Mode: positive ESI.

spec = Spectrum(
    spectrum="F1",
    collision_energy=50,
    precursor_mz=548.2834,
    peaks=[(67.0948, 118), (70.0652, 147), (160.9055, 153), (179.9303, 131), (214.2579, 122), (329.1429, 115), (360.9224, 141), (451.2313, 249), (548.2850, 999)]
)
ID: Ion formula C25H43KN5O6+; adduct and structure open. Another ion of the same compound would help confirm this. tR 247 s.

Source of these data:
Source: Escherichia coli
Acquired on: Thermo Orbitrap Exploris 240
Time: 2 h
Dose: 4x MIC
Material: culture supernatant
Strain: clinical isolate
Study: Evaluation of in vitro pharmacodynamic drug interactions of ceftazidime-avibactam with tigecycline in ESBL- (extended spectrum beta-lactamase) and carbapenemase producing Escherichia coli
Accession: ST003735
